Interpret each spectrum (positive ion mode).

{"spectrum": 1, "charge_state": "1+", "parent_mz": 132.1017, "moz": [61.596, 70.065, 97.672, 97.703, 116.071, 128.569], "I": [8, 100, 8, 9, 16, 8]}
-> Likely formula C6H13NO2 ([M+H]+, ion C6H14NO2+). Retention 17.9 min. CE 53.
Candidates for C6H13NO2 [M+H]+, with the chance of each: Leucine, CC(C)CC(N)C(=O)O, p=0.17 | something else, p=0.83

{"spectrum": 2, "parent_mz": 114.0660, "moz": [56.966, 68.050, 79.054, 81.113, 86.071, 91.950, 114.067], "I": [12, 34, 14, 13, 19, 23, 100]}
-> Losses from the precursor: CO to 86.071. Composition C4H8N3O+; not identified further. This scan alone may not settle the call. Retention 18.1 min. CE 53.

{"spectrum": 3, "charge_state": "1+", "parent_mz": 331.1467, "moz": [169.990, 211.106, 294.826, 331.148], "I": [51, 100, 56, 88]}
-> Tentative composition C12H24N2NaO7+. Retention 18.0 min. CE 53.

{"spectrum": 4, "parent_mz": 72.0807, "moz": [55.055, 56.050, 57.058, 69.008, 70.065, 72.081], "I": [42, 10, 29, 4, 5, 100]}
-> Losses from the precursor: NH3 to 55.055. Composition C4H10N+; not identified further. Retention 17.9 min. CE 53.

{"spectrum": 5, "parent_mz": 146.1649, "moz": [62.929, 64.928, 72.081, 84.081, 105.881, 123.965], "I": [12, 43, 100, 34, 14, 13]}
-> Composition C7H20N3+; not identified further. This scan alone may not settle the call. Some main peaks are unassigned, so the spectrum may be mixed. The spectrum may be mixed. Retention 18.0 min. CE 53.

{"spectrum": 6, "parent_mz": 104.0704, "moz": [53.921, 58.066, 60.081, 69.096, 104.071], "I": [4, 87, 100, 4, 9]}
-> Losses from the precursor: CO2 to 60.081, CH2O2 to 58.066. Fragment formulas: 60.081 C3H10N+, 58.066 C3H8N+. Likely formula C4H9NO2 ([M+H]+, ion C4H10NO2+). The spectrum may be mixed. Retention 18.0 min. CE 53.
Candidates for C4H9NO2 [M+H]+, with the chance of each: N-Ethylglycine, CCNCC(=O)O, p=0.29 | Dimethylglycine, CN(C)CC(=O)O, p=0.09 | 3-amino-1-hydroxybutan-2-one, CC(N)C(=O)CO, p=0.05 | something else, p=0.57

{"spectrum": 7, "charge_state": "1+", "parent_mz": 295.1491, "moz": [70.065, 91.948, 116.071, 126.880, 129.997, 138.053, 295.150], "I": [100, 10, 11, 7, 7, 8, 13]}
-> Candidate ion formulas, none certain: C11H23N2O7+ (score 0.23, explains 65%). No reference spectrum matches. Retention 17.9 min. CE 53.

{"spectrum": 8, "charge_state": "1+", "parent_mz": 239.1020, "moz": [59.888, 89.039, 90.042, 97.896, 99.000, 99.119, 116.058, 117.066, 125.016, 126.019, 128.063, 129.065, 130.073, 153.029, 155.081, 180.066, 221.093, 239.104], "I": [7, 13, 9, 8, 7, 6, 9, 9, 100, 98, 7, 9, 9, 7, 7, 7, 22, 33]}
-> Losses from the precursor: H2O to 221.093. Composition C13H17ClNO+; not identified further. The selected precursor is its M+1 isotope peak. Retention 17.9 min. CE 53.

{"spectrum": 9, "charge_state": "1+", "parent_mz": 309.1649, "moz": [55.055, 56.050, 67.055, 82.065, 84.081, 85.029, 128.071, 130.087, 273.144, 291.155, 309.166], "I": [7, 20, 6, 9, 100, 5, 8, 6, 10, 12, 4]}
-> Losses from the precursor: H2O to 291.155. Tentatively fructosyl-lysine, NC(CCCCNCC(=O)C(O)C(O)C(O)CO)C(=O)O (C12H24N2O7, [M+H]+). Retention 18.2 min. CE 53.
Candidates for C12H24N2O7 [M+H]+, with the chance of each: fructosyl-lysine, NC(CCCCNCC(=O)C(O)C(O)C(O)CO)C(=O)O, p=0.69 | something else, p=0.31

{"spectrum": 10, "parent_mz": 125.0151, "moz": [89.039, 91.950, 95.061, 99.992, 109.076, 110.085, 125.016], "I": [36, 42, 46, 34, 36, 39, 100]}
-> Losses from the precursor: HCl to 89.039. Composition C7H6Cl+; not identified further. This scan alone may not settle the call. Retention 18.0 min. CE 53.

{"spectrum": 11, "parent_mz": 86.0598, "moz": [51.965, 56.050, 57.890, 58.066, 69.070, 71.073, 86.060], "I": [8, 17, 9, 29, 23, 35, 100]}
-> Losses from the precursor: CO to 58.066, CH2O to 56.050. Fragments: 58.066 C3H8N+, 56.050 C3H6N+. Likely formula C4H7NO ([M+H]+, ion C4H8NO+). The spectrum may be mixed. Retention 17.9 min. CE 53.

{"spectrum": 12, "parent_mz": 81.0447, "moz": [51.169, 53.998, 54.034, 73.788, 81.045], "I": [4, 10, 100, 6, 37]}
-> Losses from the precursor: HCN to 54.034. Composition C4H5N2+; not identified further. Possibly formed in the source. Retention 18.1 min. CE 53.

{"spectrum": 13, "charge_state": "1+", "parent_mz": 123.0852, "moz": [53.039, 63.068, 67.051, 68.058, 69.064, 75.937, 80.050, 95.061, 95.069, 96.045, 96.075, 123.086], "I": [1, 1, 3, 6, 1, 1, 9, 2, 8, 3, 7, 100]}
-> Losses from the precursor: HCN to 96.075. No confident formula. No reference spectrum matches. Retention 17.9 min. CE 53.

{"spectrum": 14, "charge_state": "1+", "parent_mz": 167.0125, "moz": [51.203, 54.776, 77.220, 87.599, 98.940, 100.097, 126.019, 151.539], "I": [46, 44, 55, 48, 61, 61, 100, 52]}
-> Reads as inorganic or metal-containing ion. This scan alone may not settle the call. Retention 18.0 min. CE 53.

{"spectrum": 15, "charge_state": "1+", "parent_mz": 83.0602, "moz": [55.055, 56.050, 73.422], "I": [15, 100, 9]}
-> Losses from the precursor: HCN to 56.050. Likely formula C4H6N2 ([M+H]+, ion C4H7N2+). This scan alone may not settle the call. Retention 18.2 min. CE 53.
Candidates for C4H6N2 [M+H]+, with the chance of each: Fomepizole, Cc1cn[nH]c1, p=0.34 | 4-methylimidazole, Cc1cnc[nH]1, p=0.06 | something else, p=0.60

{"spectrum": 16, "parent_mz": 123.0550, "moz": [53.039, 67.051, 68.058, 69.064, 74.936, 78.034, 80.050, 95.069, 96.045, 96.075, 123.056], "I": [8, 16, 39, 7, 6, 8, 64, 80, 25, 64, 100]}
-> Losses from the precursor: HCN to 96.045, HNCO to 80.050. Main product ions: 96.045 C5H6NO+, 80.050 C5H6N+, 78.034 C5H4N+, 53.039 C4H5+. Composition C6H7N2O+; not identified further. The spectrum may be mixed. Retention 18.2 min. CE 53.

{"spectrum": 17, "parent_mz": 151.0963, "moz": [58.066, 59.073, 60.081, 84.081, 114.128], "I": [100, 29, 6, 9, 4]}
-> Tentative composition C6H15O4+. This scan alone may not settle the call. Some main peaks are unassigned, so the spectrum may be mixed. Retention 18.0 min. CE 53.

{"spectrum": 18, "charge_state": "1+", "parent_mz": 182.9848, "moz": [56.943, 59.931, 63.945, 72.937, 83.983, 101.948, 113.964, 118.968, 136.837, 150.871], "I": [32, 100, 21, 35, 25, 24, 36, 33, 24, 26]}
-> Reads as inorganic or metal-containing ion. Retention 18.2 min. CE 53.

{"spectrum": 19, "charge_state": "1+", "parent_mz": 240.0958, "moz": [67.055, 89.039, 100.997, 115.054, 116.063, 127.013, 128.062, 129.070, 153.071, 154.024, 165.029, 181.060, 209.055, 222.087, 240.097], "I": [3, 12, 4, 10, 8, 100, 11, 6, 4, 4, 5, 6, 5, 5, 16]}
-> Composition C13H17ClNO+; not identified further. The selected precursor is its M+2 isotope peak. Retention 17.9 min. CE 53.

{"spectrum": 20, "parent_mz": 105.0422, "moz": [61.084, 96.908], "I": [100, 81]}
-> Composition C4H6N2Na+; not identified further. This ion alone may not settle the call. Retention 18.1 min. CE 53.

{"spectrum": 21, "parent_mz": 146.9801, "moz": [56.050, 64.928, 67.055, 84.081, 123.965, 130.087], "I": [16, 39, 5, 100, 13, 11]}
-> No confident formula. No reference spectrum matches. The spectrum may be mixed. Retention 18.0 min. CE 53.

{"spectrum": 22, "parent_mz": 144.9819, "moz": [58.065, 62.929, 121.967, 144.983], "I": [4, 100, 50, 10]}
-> Reads as inorganic or metal-containing ion. Retention 18.1 min. CE 53.

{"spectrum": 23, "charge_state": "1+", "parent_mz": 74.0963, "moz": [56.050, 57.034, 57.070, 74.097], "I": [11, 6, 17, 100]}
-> Losses from the precursor: NH3 to 57.070. Composition C4H12N+; not identified further. Likely class: Organonitrogen compounds. Retention 18.0 min. CE 53.

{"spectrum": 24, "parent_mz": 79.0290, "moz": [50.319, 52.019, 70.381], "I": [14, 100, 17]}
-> Losses from the precursor: HCN to 52.019. Likely formula C4H2N2 ([M+H]+, ion C4H3N2+). This scan alone may not settle the call. Retention 18.1 min. CE 53.

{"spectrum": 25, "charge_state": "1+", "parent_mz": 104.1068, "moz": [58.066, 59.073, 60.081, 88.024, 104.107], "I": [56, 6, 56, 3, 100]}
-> Losses from the precursor: C2H6O to 58.066. Tentatively Choline, C[N+](C)(C)CCO (C5H14NO, [M]+). Retention 18.1 min. CE 53.
Candidates for C5H14NO [M]+, with the chance of each: Choline, C[N+](C)(C)CCO, p=0.59 | something else, p=0.41

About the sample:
Source: Rattus norvegicus
Acquired on: Thermo Q Exactive Orbitrap
Study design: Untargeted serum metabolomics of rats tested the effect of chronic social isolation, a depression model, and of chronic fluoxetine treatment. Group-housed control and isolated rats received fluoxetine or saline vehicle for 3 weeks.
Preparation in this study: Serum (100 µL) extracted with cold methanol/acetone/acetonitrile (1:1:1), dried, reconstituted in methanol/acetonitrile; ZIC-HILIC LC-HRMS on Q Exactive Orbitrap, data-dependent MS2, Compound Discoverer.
Run details: dose: 15 mg/kg/day; treatment: fluoxetine; time: 3 weeks treatment; health: control (group housed); material: serum
Data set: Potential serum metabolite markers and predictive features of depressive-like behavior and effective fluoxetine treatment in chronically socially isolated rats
